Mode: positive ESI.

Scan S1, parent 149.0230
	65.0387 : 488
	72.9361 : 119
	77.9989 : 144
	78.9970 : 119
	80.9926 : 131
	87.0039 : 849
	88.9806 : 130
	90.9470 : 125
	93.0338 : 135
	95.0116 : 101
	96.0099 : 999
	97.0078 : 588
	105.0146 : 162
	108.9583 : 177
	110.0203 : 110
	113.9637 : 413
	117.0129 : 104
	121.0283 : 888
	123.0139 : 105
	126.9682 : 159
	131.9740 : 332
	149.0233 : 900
Neutral losses: CO to 121.0283. Composition C8H5O3+; not identified further. Much of the strong signal is not assigned to this ion. Retention 0.5 min.

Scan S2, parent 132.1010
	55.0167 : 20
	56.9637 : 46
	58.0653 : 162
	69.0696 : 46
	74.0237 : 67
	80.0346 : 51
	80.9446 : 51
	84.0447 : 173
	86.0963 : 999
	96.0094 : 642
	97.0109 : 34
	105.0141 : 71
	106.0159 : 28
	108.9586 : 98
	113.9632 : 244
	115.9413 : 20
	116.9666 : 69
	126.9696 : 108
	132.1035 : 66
Neutral losses: CH2O2 to 86.0963. Fragments: 86.0963 C5H12N+, 84.0447 C4H6NO+. C6H14NO2+; most likely C6H13NO2 as [M+H]+. No structure assigned. Class: Carboxylic acids and derivatives. Retention 0.9 min.
Chance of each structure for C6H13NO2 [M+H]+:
Norleucine, CCCCC(N)C(=O)O: 10%
Leucine, CC(C)CC(N)C(=O)O: 8%
Isoleucine, CCC(C)C(N)C(=O)O: 7%
none of these: 75%

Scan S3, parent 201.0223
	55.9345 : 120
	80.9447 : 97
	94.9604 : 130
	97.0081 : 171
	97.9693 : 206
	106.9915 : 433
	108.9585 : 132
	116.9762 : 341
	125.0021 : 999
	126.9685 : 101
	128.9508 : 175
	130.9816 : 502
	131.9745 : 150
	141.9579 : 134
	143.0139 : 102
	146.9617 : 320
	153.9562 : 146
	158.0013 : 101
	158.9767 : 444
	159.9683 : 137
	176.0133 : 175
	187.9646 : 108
Reads as inorganic or metal-containing ion. Retention 1.1 min.

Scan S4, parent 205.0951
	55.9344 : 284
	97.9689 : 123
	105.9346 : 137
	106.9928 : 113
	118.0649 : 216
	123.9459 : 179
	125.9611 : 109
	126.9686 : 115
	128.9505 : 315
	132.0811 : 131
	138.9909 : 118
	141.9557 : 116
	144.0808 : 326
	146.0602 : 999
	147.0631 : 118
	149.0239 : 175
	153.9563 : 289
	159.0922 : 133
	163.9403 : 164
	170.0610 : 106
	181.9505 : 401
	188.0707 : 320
Neutral losses: NH3 to 188.0707. Tentatively Tryptophan, NC(Cc1c[nH]c2ccccc12)C(=O)O (C11H12N2O2, [M+H]+). Much of the strong signal is not assigned to this ion. Retention 2.0 min.

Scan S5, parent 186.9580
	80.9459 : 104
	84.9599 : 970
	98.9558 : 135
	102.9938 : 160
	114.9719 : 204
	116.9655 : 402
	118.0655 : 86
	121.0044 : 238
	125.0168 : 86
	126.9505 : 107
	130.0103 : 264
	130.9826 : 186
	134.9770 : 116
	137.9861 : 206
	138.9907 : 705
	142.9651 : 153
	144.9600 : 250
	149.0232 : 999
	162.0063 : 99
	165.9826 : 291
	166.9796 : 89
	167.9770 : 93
Reads as inorganic or metal-containing ion. Retention 2.1 min.

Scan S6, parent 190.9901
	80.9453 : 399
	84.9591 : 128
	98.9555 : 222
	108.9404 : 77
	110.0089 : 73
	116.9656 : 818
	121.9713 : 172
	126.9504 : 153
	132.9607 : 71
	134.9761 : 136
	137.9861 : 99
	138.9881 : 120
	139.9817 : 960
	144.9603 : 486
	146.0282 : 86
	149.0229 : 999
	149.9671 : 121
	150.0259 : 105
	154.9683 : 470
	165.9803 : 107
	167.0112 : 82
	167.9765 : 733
Likely calcium adduct ion: CaC4H9NO3S+. Retention 2.3 min.

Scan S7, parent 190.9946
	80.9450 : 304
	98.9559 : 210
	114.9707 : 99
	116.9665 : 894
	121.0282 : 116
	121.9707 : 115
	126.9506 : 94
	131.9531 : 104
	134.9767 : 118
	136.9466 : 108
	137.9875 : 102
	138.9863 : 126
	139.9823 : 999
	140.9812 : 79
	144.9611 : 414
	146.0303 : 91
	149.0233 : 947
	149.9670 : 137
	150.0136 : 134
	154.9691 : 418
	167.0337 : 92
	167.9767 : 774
Reads as inorganic or metal-containing ion. Retention 2.4 min.

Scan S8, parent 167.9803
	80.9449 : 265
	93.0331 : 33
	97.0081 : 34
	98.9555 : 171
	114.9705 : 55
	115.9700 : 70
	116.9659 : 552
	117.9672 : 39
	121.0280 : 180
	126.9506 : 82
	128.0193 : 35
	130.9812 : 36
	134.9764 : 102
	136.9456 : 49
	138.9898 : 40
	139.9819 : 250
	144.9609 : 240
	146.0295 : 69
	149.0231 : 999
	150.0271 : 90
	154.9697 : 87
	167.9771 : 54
Reads as inorganic or metal-containing ion. Retention 3.1 min.

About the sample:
Sample origin: Taonia atomaria
Mass spectrometer: LCMS-qTOF
Preparation in this study: Algal surface extracted for 5 seconds with methanol; analysed by LC-qTOF mass spectrometry.
Sample: extract: methanol, 5 s surface rinse; material: algal surface extract
Dataset: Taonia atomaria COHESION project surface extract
